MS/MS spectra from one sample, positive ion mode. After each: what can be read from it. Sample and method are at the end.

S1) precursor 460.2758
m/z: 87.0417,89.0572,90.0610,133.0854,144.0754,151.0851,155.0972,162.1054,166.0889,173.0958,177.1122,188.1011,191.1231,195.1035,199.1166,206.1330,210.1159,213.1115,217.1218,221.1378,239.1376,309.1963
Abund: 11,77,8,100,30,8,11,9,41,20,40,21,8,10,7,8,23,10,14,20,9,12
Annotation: Low-mass fragments fit 144.0754 C5H10N3O2+. Elutes at 213 s.

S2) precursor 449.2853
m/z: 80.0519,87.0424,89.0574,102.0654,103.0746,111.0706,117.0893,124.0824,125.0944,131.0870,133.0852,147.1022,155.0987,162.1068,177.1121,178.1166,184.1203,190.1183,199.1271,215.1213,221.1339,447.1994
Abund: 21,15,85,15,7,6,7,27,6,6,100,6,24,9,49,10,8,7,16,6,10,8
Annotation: Low-mass fragments fit 103.0746 C5H11O2+, 102.0654 C3H8N3O+. Elutes at 213 s.

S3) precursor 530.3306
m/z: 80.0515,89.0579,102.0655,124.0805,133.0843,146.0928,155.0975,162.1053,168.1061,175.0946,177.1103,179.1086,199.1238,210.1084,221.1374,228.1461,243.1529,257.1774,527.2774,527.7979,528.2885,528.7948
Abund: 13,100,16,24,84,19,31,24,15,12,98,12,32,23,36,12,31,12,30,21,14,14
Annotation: Tentative composition C27H48NO9+. A better scan would help confirm this. Much of the strong signal is not assigned to this ion. Elutes at 214 s.

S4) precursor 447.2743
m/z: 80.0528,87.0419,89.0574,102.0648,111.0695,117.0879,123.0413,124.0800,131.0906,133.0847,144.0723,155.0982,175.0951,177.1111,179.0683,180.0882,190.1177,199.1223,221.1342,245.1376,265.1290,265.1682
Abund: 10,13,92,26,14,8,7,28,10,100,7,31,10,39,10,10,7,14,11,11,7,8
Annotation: Tentative composition C26H39O6+. A better scan would help confirm this. Much of the strong signal is not assigned to this ion. Elutes at 214 s.

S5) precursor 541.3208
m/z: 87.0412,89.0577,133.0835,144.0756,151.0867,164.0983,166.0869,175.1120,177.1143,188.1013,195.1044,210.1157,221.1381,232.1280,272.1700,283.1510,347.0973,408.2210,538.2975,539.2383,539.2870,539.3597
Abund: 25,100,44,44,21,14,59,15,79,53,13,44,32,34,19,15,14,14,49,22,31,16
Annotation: Tentative composition C25H49O12+. A better scan would help confirm this. Much of the strong signal is not assigned to this ion. Elutes at 214 s.

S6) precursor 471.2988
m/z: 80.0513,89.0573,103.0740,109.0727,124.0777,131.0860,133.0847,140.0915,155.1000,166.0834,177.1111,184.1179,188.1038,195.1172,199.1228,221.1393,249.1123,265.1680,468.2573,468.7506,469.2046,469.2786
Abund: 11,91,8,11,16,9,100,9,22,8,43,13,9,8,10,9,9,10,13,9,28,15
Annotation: Tentative composition C21H44NO10+. What was isolated is the M+1 isotope of that ion. Elutes at 216 s.

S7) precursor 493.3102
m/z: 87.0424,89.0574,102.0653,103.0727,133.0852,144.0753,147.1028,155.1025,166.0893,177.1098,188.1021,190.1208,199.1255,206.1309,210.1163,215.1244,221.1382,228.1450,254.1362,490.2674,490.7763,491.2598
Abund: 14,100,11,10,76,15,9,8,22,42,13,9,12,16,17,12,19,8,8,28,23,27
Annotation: Low-mass fragments fit 144.0753 C5H10N3O2+, 102.0653 C3H8N3O+. Elutes at 217 s.

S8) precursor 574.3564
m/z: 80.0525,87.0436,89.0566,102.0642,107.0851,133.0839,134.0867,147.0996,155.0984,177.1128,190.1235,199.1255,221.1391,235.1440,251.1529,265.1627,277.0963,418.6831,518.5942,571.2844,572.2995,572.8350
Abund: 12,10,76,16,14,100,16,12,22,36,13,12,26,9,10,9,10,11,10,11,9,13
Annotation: Tentative composition C29H52NO10+. A better scan would help confirm this. Much of the strong signal is not assigned to this ion. Elutes at 218 s.

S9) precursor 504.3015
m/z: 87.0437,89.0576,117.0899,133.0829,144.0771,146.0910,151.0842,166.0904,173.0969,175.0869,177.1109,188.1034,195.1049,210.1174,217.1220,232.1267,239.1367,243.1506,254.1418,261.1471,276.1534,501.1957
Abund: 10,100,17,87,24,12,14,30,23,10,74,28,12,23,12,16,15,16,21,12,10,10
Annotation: Ion formula C21H46NO12+; adduct and structure open. A better scan would help confirm this. Elutes at 218 s.

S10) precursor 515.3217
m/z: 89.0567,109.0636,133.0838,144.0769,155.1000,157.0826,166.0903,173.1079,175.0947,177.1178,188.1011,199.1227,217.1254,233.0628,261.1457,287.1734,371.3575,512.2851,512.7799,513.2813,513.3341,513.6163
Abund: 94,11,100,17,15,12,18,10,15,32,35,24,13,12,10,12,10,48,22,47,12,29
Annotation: Tentative composition C27H47O9+. Much of the strong signal is not assigned to this ion. Elutes at 219 s.

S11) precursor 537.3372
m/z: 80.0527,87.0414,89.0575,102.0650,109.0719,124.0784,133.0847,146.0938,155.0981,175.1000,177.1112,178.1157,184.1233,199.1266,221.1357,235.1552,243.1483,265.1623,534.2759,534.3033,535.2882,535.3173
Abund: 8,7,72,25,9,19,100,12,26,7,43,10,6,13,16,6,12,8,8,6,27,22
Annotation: Tentative composition C27H54O6PS+. A better scan would help confirm this. Elutes at 222 s.

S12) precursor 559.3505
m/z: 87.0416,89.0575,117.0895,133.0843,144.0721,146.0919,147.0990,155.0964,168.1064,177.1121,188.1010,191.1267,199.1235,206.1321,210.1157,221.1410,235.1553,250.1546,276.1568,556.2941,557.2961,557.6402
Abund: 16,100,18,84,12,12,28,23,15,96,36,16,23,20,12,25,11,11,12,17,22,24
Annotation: Tentative composition C29H51O10+. A better scan would help confirm this. Elutes at 223 s.

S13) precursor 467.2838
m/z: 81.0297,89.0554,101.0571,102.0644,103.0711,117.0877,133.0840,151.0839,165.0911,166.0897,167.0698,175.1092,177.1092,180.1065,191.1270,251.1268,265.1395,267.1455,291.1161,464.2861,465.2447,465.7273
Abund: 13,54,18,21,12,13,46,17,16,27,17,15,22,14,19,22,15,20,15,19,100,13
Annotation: Tentative composition C22H43O10+. A better scan would help confirm this. Much of the strong signal is not assigned to this ion. Elutes at 223 s.

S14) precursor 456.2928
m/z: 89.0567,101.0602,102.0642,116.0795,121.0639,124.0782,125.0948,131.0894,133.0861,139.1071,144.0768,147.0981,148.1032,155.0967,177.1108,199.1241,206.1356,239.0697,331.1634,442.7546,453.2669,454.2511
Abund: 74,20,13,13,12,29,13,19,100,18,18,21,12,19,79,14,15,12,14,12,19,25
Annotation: Low-mass fragments fit 121.0639 C8H9O+. Elutes at 223 s.

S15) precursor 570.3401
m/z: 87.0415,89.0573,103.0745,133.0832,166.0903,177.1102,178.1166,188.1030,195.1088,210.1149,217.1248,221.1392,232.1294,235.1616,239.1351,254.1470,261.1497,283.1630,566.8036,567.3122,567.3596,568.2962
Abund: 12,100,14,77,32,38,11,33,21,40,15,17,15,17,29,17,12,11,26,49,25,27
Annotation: Low-mass fragments fit 103.0745 C5H11O2+. Elutes at 224 s.
